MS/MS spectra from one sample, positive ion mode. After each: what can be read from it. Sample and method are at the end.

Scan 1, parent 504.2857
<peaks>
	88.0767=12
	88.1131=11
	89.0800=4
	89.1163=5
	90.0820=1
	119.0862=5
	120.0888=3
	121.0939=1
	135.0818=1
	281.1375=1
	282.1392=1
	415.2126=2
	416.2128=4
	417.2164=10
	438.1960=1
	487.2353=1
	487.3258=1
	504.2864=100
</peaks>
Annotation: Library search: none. Formula: undetermined. Small ions: 119.0862 C9H11+, 88.1131 C5H14N+, 88.0767 C4H10NO+. Retention 36 s.

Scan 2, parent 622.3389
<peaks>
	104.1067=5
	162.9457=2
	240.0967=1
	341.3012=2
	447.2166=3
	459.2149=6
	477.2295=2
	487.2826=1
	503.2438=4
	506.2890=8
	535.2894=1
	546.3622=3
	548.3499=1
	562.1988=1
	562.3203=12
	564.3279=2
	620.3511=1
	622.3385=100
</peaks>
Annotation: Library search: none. Formula: undetermined. Mass differences fit C2H4O2 to 562.3203. Small ions: 104.1067 C5H14NO+. Possible markers: 104.1067 (choline). Retention 141 s.

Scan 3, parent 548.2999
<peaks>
	119.0855=36 (C9H11+)
	133.0644=7 (C9H9O+)
	146.9811=3
	235.1476=2
	263.1273=10 (C15H19O4+)
	307.1175=4
	343.3103=3
	397.2005=11 (C24H29O5+)
	411.1798=6 (C24H27O6+)
	488.2824=2
	489.2358=2
	489.2866=9
	531.2748=100 (C33H39O6+ (NH3 lost))
	548.3058=9 (C33H42NO6+ (precursor))
</peaks>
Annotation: C33H42NO6+; most likely C33H38O6 as [M+NH4]+. No structure assigned. Retention 136 s.

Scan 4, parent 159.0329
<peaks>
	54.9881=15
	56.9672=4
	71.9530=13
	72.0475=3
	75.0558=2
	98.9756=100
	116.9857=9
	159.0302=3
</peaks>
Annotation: Likely inorganic or metal-containing ion. Retention 303 s.

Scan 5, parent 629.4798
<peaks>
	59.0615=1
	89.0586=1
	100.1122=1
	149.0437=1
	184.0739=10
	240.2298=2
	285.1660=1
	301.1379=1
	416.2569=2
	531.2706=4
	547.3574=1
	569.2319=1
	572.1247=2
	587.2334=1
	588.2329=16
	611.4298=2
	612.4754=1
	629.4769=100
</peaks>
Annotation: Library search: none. Formula: undetermined. Small ions: 100.1122 C6H14N+, 89.0586 C4H9O2+, 59.0615 C2H7N2+. Retention 203 s.

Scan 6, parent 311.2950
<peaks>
	55.0568=2
	57.0711=8 (C4H9+)
	69.0707=3 (C5H9+)
	71.0870=5
	81.0714=5
	83.0863=3 (C6H11+)
	85.1027=5
	95.0870=6
	97.1029=3
	109.1008=4 (C8H13+)
	123.1191=3
	137.1321=2 (C10H17+)
	163.1467=2
	208.9296=2
	239.2366=22 (C16H31O+ (C4H8O lost))
	269.1363=2
	293.2819=3 (C20H37O+ (H2O lost))
	311.2950=100 (C20H39O2+ (precursor))
</peaks>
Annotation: Composition C20H39O2+; not identified further. This scan alone may not settle the call. Retention 237 s.
Ranked candidates for C20H40O3 [M+H-H2O]+: 3-hydroxybutyl hexadecanoate, CCCCCCCCCCCCCCCC(=O)OCCC(C)O, p=6% | 2-hydroxybutyl hexadecanoate, CCCCCCCCCCCCCCCC(=O)OCC(O)CC, p=4% | not listed, p=90%

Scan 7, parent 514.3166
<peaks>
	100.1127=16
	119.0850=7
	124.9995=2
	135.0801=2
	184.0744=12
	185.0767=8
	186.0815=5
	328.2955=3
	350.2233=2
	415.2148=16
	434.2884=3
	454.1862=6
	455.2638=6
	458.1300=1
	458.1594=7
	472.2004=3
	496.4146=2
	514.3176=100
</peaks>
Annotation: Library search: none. Formula: undetermined. Small ions: 100.1127 C6H14N+. Retention 125 s.

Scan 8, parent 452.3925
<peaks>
	89.0599=12
	100.1123=7
	133.0847=16
	149.0251=4
	165.0277=3
	177.1113=11
	229.0018=15
	239.1483=71 (C10H23O6+)
	284.2650=7
	285.2706=5
	379.1042=4
	392.2580=15
	435.1686=5
	435.1898=7
	435.2502=4
	435.3654=53 (C24H51O6+ (NH3 lost))
	452.3935=100 (C24H54NO6+ (precursor))
</peaks>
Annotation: Tentatively CCCCCCCCCCCCCCOCCOCCOCCOCCOCCO or a related isomer (C24H50O6, [M+NH4]+). Likely class: Organooxygen compounds. Retention 183 s.
Ranked candidates for C24H50O6 [M+NH4]+: CCCCCCCCCCCCCCOCCOCCOCCOCCOCCO, p=43% | CCCCCCCCCCCCC(C)OCCOCCOCCOCCOCCO (in silico), p=5% | not listed, p=52%

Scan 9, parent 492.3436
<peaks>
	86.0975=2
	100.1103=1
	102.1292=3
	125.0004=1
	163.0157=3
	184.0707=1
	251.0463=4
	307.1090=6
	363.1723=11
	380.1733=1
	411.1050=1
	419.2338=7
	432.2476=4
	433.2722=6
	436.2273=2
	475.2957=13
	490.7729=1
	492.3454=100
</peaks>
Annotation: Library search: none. Formula: undetermined. Mass differences fit C3H9N to 433.2722. Small ions: 86.0975 C5H12N+. Retention 202 s.

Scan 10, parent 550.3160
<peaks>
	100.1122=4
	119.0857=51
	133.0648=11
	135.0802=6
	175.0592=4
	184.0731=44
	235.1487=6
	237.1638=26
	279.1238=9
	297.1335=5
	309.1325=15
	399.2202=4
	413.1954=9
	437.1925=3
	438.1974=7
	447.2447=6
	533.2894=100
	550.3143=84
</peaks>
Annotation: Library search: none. Formula candidates: C33H44NO6+ (87% of fragment height); C26H49NO9P+ (88% of fragment height); C28H44N3O8+ (89% of fragment height). Under C33H44NO6+: main product ions: 533.2894 C33H41O6+, 413.1954 C24H29O6+, 309.1325 C16H21O6+, 297.1335 C15H21O6+, 279.1238 C15H19O5+, 237.1638 C18H21+, 235.1487 C18H19+, 135.0802 C9H11O+, 133.0648 C9H9O+, 119.0857 C9H11+. Mass differences fit NH3 to 533.2894. Retention 106 s.

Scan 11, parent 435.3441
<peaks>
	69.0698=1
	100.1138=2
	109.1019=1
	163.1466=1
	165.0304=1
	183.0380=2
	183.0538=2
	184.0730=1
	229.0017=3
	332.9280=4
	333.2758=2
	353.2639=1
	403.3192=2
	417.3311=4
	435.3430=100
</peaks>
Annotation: Ion formula probably C25H48NaO4+. Another ion of the same compound would help confirm this. Retention 233 s.

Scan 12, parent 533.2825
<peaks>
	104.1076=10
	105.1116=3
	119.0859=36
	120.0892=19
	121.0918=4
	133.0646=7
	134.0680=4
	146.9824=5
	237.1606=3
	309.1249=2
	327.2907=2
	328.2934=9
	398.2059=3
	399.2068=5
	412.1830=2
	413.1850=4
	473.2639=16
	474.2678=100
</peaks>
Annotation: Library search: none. Formula: undetermined. Mass differences fit C2H4O2 to 473.2639. Small ions: 119.0859 C9H11+, 104.1076 C5H14NO+. Retention 128 s.

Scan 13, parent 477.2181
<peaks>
	117.0099=6
	135.0198=2
	147.0195=6 (C5H8O3P+)
	159.0186=3
	165.0303=20 (C5H10O4P+)
	183.0410=31
	215.0859=2
	229.0021=65 (C5H11O6P2+)
	271.0488=4 (C8H17O6P2+)
	361.0960=2
	379.1070=16 (C15H25O7P2+ (C7H14 lost))
	417.1587=7 (C19H31O6P2+ (C3H8O lost))
	435.1697=100 (C19H33O7P2+ (C3H6 lost))
	473.3315=3
	477.2164=52 (C22H39O7P2+ (precursor))
</peaks>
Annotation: Ion formula probably C22H39O7P2+. Likely class: Benzene and substituted derivatives. Retention 99 s.

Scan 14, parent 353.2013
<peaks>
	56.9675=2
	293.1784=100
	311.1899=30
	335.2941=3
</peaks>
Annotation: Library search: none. Formula: undetermined. Mass differences fit C2H2O to 311.1899, C2H4O2 to 293.1784. Retention 97 s.

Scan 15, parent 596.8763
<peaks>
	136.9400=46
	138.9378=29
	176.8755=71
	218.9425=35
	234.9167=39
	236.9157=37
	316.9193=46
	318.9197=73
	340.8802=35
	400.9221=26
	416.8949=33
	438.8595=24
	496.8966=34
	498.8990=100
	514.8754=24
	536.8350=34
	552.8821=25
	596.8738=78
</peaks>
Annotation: Likely inorganic or metal-containing ion. Retention 29 s.

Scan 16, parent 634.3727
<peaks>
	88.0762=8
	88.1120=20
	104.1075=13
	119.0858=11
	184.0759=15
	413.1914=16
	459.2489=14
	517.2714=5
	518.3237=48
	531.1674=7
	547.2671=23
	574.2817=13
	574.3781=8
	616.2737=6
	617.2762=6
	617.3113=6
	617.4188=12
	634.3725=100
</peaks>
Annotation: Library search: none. Formula: undetermined. Small ions: 119.0858 C9H11+, 104.1075 C5H14NO+, 88.1120 C5H14N+, 88.0762 C4H10NO+. Possible markers: 104.1075 (choline). Retention 96 s.

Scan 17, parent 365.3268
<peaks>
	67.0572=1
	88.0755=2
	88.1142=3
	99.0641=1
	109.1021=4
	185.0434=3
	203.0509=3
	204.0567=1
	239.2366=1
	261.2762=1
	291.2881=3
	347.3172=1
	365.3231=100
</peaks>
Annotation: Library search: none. Formula: undetermined. Mass differences fit H2O to 347.3172. Small ions: 109.1021 C8H13+, 88.0755 C4H10NO+. Retention 221 s.

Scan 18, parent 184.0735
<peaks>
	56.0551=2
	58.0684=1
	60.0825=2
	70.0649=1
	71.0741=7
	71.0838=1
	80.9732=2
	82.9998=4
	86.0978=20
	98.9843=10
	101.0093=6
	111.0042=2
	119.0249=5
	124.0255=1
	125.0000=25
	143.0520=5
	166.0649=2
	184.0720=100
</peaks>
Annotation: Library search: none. Formula: undetermined. Mass differences fit C3H9N to 125.0000, H3PO4 to 86.0978. Small ions: 70.0649 C4H8N+. Retention 337 s.

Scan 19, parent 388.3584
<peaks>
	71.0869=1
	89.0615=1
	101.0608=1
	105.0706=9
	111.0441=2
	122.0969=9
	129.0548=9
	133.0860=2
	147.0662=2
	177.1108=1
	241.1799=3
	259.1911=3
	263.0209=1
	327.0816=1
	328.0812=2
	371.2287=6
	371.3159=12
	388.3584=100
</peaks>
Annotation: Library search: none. Formula: undetermined. Small ions: 122.0969 C8H12N+, 105.0706 C8H9+, 101.0608 C5H9O2+. Retention 294 s.

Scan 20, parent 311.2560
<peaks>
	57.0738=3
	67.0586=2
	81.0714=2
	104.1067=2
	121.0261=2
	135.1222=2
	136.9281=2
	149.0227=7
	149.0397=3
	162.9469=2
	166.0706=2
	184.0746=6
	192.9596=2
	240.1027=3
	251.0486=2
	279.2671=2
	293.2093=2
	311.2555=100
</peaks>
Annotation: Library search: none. Formula: undetermined. Small ions: 104.1067 C5H14NO+. Possible markers: 104.1067 (choline). Retention 145 s.

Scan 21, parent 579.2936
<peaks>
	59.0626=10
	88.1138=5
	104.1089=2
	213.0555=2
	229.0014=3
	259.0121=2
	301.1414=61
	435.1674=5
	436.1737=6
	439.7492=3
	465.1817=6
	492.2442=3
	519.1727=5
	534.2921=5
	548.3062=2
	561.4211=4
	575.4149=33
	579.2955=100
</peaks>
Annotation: Ion formula probably C32H44NaO8+. This scan alone may not settle the call. Retention 121 s.

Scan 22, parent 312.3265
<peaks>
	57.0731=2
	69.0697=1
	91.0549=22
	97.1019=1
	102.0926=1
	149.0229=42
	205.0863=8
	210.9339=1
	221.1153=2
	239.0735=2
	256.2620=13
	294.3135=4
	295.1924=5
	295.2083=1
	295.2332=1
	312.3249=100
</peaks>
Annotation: Ion formula probably C20H42NO+. Retention 227 s.

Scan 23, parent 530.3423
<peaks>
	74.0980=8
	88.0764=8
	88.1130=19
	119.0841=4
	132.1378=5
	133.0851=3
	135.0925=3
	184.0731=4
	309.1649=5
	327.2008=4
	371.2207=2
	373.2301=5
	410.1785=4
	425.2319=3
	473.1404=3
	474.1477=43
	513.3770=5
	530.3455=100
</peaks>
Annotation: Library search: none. Formula: undetermined. Small ions: 132.1378 C7H18NO+, 88.1130 C5H14N+, 88.0764 C4H10NO+. Retention 62 s.

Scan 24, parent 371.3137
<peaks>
	59.0607=18
	71.0882=7
	83.0469=6
	100.1125=9
	101.0641=19
	111.0439=8 (C6H7O2+)
	129.0545=100 (C6H9O3+)
	147.0644=19 (C6H11O4+)
	228.1337=6
	241.1786=41 (C14H25O3+)
	259.1888=24 (C14H27O4+)
	266.9996=19
	311.2573=7 (C19H35O3+ (C3H8O lost))
	315.2538=7 (C18H35O4+ (C4H8 lost))
	355.0701=33
	355.2149=9
	356.2237=9
	371.3176=73 (C22H43O4+ (precursor))
</peaks>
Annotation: Composition C22H43O4+; not identified further. This scan alone may not settle the call. Retention 317 s.

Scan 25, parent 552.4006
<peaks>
	86.0985=1
	104.1087=5
	125.0001=1 (C2H6O4P+)
	184.0739=20 (C5H15NO4P+)
	258.1093=1 (C8H21NO6P+)
	369.3376=1 (C23H45O3+)
	419.1835=1
	496.3372=1
	534.3914=6 (C28H57NO6P+ (H2O lost))
	550.6243=1
	552.4021=100 (C28H59NO7P+ (precursor))
</peaks>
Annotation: C28H59NO7P+; most likely C28H58NO7P as [M+H]+. No structure assigned. Likely class: Glycerophospholipids. Retention 160 s.

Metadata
Sample origin: Ovis aries
This injection: material: plasma; dose: low; treatment: gestational BPA
Study: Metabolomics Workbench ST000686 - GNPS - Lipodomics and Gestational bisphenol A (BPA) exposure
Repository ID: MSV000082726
